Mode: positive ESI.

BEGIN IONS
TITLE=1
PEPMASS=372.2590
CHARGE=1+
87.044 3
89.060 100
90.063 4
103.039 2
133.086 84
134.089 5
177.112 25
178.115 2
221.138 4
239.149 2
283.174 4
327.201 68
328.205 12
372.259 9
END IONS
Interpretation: Ion C16H38NO8+, likely [M+NH4]+ of C16H34O8; structure open. Class: Organooxygen compounds. Estimated probability 0.87. tR 101 s.
Peak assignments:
  372.259 = C16H38NO8+ (precursor)
  327.201 = C14H31O8+
  177.112 = C8H17O4+
  133.086 = C6H13O3+
  89.060 = C4H9O2+
Candidates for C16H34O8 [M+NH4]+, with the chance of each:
  0.30 CCOCCOCCOCCOCCOCCOCCOCCO
  0.05 CCC(O)COCCOCCOCCOCCOCCOCCO
  0.65 none of these

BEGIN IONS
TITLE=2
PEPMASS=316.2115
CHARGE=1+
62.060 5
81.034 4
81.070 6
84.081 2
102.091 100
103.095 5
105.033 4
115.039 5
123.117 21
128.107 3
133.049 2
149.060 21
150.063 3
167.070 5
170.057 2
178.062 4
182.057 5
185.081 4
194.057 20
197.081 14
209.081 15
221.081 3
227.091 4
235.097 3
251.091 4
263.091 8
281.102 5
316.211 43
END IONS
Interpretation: Ion C16H30NO5+, likely [M+H]+ of C16H29NO5; structure open. This scan alone may not settle the call. Estimated probability 0.91. tR 99 s.
Peak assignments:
  316.211 = C16H30NO5+ (precursor)
  185.081 = C9H13O4+
  167.070 = C9H11O3+
  149.060 = C9H9O2+
  123.117 = C9H15+
  115.039 = C5H7O3+
  102.091 = C5H12NO+
  81.070 = C6H9+
  62.060 = C2H8NO+
Candidates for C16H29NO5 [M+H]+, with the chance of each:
  0.40 COC(=O)CCC(=O)OCCN1C(C)(C)CC(O)CC1(C)C
  0.04 C=C(CC(=O)OC)OOCCN1C(C)(C)CC(O)CC1(C)C
  0.56 none of these

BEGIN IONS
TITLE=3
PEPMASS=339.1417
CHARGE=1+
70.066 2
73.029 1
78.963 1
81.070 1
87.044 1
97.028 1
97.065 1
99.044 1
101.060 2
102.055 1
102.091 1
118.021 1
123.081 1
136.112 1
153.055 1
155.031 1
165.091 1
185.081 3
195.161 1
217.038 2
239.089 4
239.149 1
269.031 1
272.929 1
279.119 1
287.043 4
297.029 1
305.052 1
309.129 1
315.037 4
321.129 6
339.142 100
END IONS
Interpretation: Small ions: 136.112 C9H14N+, 123.081 C8H11O+, 102.055 C4H8NO2+, 87.044 C4H7O2+, 81.070 C6H9+, 73.029 C3H5O2+, 70.066 C4H8N+. Possible markers: 70.066 (proline immonium). tR 97 s.

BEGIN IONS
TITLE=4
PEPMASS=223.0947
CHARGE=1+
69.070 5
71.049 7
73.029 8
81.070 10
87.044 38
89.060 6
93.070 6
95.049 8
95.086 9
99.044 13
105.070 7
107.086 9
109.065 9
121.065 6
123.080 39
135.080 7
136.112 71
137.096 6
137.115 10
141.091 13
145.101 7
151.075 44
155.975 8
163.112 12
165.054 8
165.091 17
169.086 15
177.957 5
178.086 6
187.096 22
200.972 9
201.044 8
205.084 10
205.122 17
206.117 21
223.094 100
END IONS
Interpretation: Ion C10H16NaO4+, likely [M+Na]+ of C10H16O4; structure open. This scan alone may not settle the call. Estimated probability 0.87. tR 100 s.
Peak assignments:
  223.094 = C10H16NaO4+ (precursor)
  205.084 = C10H14NaO3+
  187.096 = C9H15O4+
  169.086 = C9H13O3+
  165.091 = C10H13O2+
  151.075 = C9H11O2+
  141.091 = C8H13O2+
  137.096 = C9H13O+
  135.080 = C9H11O+
  123.080 = C8H11O+
  121.065 = C8H9O+
  109.065 = C7H9O+
  107.086 = C8H11+
  105.070 = C8H9+
  99.044 = C5H7O2+
  95.086 = C7H11+
  95.049 = C6H7O+
  93.070 = C7H9+
  89.060 = C4H9O2+
  87.044 = C4H7O2+
  81.070 = C6H9+
  73.029 = C3H5O2+
  71.049 = C4H7O+
  69.070 = C5H9+

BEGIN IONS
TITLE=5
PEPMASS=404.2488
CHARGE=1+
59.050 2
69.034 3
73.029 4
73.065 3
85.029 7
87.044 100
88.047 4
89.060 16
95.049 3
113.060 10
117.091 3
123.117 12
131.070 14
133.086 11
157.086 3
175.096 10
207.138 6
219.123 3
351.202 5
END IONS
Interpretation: Best ion formula, uncertain: C16H38NO10+. Another ion of the same compound would help confirm this. Estimated probability 0.89. tR 102 s.
Peak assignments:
  351.202 = C16H31O8+
  207.138 = C13H19O2+
  175.096 = C8H15O4+
  133.086 = C6H13O3+
  131.070 = C6H11O3+
  123.117 = C9H15+
  113.060 = C6H9O2+
  89.060 = C4H9O2+
  87.044 = C4H7O2+
  85.029 = C4H5O2+
  73.029 = C3H5O2+

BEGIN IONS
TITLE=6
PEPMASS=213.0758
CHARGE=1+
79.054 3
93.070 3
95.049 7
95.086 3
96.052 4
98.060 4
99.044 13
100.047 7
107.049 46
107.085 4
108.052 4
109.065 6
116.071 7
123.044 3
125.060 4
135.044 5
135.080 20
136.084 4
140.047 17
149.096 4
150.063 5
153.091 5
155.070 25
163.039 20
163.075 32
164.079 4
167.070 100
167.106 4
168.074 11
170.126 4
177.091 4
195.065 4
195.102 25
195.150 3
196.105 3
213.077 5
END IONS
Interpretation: Tentatively Danielone, COc1cc(C(=O)CO)cc(OC)c1O (C10H12O5, [M+H]+). Class: Organooxygen compounds. Estimated probability 0.58. tR 98 s.
Peak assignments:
  213.077 = C10H13O5+ (precursor)
  167.070 = C9H11O3+
  163.039 = C9H7O3+
  155.070 = C8H11O3+
  140.047 = C7H8O3+•
  135.080 = C9H11O+
  135.044 = C8H7O2+
  125.060 = C7H9O2+
  109.065 = C7H9O+
  107.085 = C8H11+
  107.049 = C7H7O+
  99.044 = C5H7O2+
  95.049 = C6H7O+
Candidates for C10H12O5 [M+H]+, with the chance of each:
  0.58 Danielone, COc1cc(C(=O)CO)cc(OC)c1O
  0.42 none of these

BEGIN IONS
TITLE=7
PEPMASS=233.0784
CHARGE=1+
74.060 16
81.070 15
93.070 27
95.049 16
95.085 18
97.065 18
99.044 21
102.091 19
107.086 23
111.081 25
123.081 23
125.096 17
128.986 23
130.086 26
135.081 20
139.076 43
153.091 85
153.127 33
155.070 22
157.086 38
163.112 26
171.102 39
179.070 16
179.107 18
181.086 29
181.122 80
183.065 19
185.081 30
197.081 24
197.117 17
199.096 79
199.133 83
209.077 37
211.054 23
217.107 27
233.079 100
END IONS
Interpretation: Best ion formula, uncertain: C11H14NaO4+. This scan alone may not settle the call. tR 98 s.

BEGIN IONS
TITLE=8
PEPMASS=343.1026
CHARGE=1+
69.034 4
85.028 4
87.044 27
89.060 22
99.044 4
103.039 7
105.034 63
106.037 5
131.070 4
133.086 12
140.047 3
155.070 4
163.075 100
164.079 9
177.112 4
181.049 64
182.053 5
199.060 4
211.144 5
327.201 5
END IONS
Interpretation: [M+H-H2O]+ of C15H20O10; a weak lead is COc1cc(C(=O)OCC2OC(O)C(O)C(O)C2O)cc(OC)c1O or something close to it. Estimated probability 0.52. tR 98 s.
Peak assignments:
  181.049 = C9H9O4+
  163.075 = C10H11O2+
  155.070 = C8H11O3+
  133.086 = C6H13O3+
  105.034 = C7H5O+
  103.039 = C4H7O3+
  99.044 = C5H7O2+
  89.060 = C4H9O2+
  87.044 = C4H7O2+
Candidates, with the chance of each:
  0.52 COc1cc(C(=O)OCC2OC(O)C(O)C(O)C2O)cc(OC)c1O as [M+H-H2O]+
  0.09 Benzoic acid + 1O, 2MeO, O-Hex, COc1cc(C(=O)OC2OC(CO)C(O)C(O)C2O)cc(OC)c1O as [M+H-H2O]+
  0.03 COc1cc2cc(OC)c1OC1OC(COC2=O)C(O)C(O)C1O as [M+H]+
  0.36 none of these

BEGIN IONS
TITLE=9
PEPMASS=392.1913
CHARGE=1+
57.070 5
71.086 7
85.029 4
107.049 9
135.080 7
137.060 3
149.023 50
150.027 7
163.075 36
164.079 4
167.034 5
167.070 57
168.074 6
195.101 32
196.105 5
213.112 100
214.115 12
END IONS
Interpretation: [M+NH4]+ of C17H26O9; a weak lead is Dihydrosyringin, COc1cc(CCCO)cc(OC)c1OC1OC(CO)C(O)C(O)C1O or something close to it. Estimated probability 0.62. tR 99 s.
Peak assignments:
  213.112 = C11H17O4+
  195.101 = C11H15O3+
  167.070 = C9H11O3+
  167.034 = C8H7O4+
  163.075 = C10H11O2+
  149.023 = C8H5O3+
  135.080 = C9H11O+
  107.049 = C7H7O+
  71.086 = C5H11+
  57.070 = C4H9+
Candidates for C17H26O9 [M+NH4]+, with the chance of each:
  0.62 Dihydrosyringin, COc1cc(CCCO)cc(OC)c1OC1OC(CO)C(O)C(O)C1O
  0.38 none of these

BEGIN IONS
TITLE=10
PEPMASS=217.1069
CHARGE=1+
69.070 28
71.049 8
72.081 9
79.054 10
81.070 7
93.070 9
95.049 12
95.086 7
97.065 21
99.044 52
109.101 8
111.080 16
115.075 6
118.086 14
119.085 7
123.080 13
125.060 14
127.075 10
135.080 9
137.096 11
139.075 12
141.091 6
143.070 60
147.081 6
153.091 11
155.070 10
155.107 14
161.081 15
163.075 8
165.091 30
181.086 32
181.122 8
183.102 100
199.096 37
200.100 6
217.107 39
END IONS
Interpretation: Ion C10H17O5+, likely [M+H]+ of C10H16O5; structure open. Estimated probability 0.81. tR 100 s.
Peak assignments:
  217.107 = C10H17O5+ (precursor)
  199.096 = C10H15O4+
  181.086 = C10H13O3+
  163.075 = C10H11O2+
  161.081 = C7H13O4+
  155.107 = C9H15O2+
  155.070 = C8H11O3+
  153.091 = C9H13O2+
  143.070 = C7H11O3+
  141.091 = C8H13O2+
  139.075 = C8H11O2+
  137.096 = C9H13O+
  135.080 = C9H11O+
  127.075 = C7H11O2+
  125.060 = C7H9O2+
  123.080 = C8H11O+
  119.085 = C9H11+
  115.075 = C6H11O2+
  111.080 = C7H11O+
  109.101 = C8H13+
  99.044 = C5H7O2+
  97.065 = C6H9O+
  95.086 = C7H11+
  95.049 = C6H7O+
  93.070 = C7H9+
  81.070 = C6H9+
  79.054 = C6H7+
  71.049 = C4H7O+
  69.070 = C5H9+

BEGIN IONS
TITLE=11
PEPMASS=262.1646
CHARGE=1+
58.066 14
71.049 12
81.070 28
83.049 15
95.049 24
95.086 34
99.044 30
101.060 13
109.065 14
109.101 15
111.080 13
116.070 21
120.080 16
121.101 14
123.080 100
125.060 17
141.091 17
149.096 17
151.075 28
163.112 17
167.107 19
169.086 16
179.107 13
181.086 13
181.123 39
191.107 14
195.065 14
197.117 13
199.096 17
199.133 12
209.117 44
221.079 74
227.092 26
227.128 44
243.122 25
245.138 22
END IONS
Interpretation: Best ion formula, uncertain: C12H24NO5+. This scan alone may not settle the call. Estimated probability 0.84. tR 104 s.
Peak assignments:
  245.138 = C12H21O5+
  227.128 = C12H19O4+
  209.117 = C12H17O3+
  199.133 = C11H19O3+
  199.096 = C10H15O4+
  197.117 = C11H17O3+
  191.107 = C12H15O2+
  181.123 = C11H17O2+
  181.086 = C10H13O3+
  179.107 = C11H15O2+
  169.086 = C9H13O3+
  167.107 = C10H15O2+
  163.112 = C11H15O+
  151.075 = C9H11O2+
  149.096 = C10H13O+
  141.091 = C8H13O2+
  125.060 = C7H9O2+
  123.080 = C8H11O+
  121.101 = C9H13+
  111.080 = C7H11O+
  109.101 = C8H13+
  109.065 = C7H9O+
  101.060 = C5H9O2+
  99.044 = C5H7O2+
  95.086 = C7H11+
  95.049 = C6H7O+
  83.049 = C5H7O+
  81.070 = C6H9+
  71.049 = C4H7O+

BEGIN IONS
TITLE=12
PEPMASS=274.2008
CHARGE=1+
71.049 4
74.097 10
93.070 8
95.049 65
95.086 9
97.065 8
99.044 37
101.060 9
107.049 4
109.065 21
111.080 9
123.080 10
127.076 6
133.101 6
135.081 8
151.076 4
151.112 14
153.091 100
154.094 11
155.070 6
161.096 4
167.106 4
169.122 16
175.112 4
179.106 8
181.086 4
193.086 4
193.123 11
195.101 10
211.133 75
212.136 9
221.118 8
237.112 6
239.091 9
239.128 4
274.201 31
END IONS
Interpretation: Best ion formula, uncertain: C14H28NO4+. This scan alone may not settle the call. Estimated probability 0.88. tR 98 s.
Peak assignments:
  274.201 = C14H28NO4+ (precursor)
  211.133 = C12H19O3+
  193.123 = C12H17O2+
  179.106 = C11H15O2+
  169.122 = C10H17O2+
  135.081 = C9H11O+
  133.101 = C10H13+
  127.076 = C7H11O2+
  123.080 = C8H11O+
  111.080 = C7H11O+
  109.065 = C7H9O+
  101.060 = C5H9O2+
  99.044 = C5H7O2+
  97.065 = C6H9O+
  95.086 = C7H11+
  95.049 = C6H7O+
  93.070 = C7H9+

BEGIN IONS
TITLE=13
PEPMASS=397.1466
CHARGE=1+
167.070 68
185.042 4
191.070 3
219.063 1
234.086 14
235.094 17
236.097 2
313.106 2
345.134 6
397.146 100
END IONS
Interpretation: [M+Na]+ of C17H26O9; a weak lead is Dihydrosyringin, COc1cc(CCCO)cc(OC)c1OC1OC(CO)C(O)C(O)C1O or something close to it. Estimated probability 0.51. tR 99 s.
Peak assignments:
  397.146 = C17H26NaO9+ (precursor)
  235.094 = C11H16NaO4+
  234.086 = C11H15NaO4+•
  185.042 = C6H10NaO5+
  167.070 = C9H11O3+
Candidates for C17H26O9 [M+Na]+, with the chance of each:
  0.41 Dihydrosyringin, COc1cc(CCCO)cc(OC)c1OC1OC(CO)C(O)C(O)C1O
  0.59 none of these

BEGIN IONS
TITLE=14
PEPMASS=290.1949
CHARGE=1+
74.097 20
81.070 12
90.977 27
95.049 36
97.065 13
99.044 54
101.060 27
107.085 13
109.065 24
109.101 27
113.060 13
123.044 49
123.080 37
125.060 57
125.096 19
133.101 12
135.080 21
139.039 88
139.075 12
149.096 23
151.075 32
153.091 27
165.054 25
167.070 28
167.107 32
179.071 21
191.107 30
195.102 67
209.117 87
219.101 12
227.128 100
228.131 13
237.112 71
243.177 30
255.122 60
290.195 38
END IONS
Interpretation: Best ion formula, uncertain: C14H28NO5+. This scan alone may not settle the call. Estimated probability 0.68. tR 102 s.
Peak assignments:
  290.195 = C14H28NO5+ (precursor)
  227.128 = C12H19O4+
  209.117 = C12H17O3+
  195.102 = C11H15O3+
  191.107 = C12H15O2+
  153.091 = C9H13O2+
  151.075 = C9H11O2+
  149.096 = C10H13O+
  139.075 = C8H11O2+
  139.039 = C7H7O3+
  135.080 = C9H11O+
  133.101 = C10H13+
  125.096 = C8H13O+
  125.060 = C7H9O2+
  123.080 = C8H11O+
  123.044 = C7H7O2+
  113.060 = C6H9O2+
  109.101 = C8H13+
  109.065 = C7H9O+
  107.085 = C8H11+
  101.060 = C5H9O2+
  99.044 = C5H7O2+
  97.065 = C6H9O+
  95.049 = C6H7O+
  81.070 = C6H9+
  74.097 = C4H12N+

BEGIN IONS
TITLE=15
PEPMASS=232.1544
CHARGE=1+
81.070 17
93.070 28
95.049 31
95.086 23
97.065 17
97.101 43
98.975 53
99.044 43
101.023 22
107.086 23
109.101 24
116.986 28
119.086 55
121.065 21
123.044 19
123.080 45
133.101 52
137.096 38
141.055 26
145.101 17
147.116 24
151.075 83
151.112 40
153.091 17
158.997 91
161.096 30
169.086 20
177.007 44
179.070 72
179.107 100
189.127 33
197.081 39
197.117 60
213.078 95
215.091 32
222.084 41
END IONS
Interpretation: Ion C11H22NO4+, likely [M+NH4]+ of C11H18O4; structure open. Estimated probability 0.83. tR 103 s.
Peak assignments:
  197.117 = C11H17O3+
  179.107 = C11H15O2+
  169.086 = C9H13O3+
  161.096 = C11H13O+
  153.091 = C9H13O2+
  151.112 = C10H15O+
  151.075 = C9H11O2+
  137.096 = C9H13O+
  133.101 = C10H13+
  123.080 = C8H11O+
  123.044 = C7H7O2+
  121.065 = C8H9O+
  119.086 = C9H11+
  109.101 = C8H13+
  107.086 = C8H11+
  101.023 = C4H5O3+
  99.044 = C5H7O2+
  97.101 = C7H13+
  97.065 = C6H9O+
  95.086 = C7H11+
  95.049 = C6H7O+
  93.070 = C7H9+
  81.070 = C6H9+

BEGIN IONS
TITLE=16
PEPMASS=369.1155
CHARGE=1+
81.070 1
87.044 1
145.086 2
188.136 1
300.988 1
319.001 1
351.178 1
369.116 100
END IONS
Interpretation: Ion C15H22NaO9+, likely [M+Na]+ of C15H22O9; structure open. This scan alone may not settle the call. Estimated probability 0.72. tR 96 s.
Peak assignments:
  369.116 = C15H22NaO9+ (precursor)
  145.086 = C7H13O3+
  87.044 = C4H7O2+
  81.070 = C6H9+

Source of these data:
Organism: Homo sapiens
Acquired on: Q Exactive
Method: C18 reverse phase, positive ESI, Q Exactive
Material: arm skin swab
Time: day 1
Extract: ethanol-water (9:1)
MassIVE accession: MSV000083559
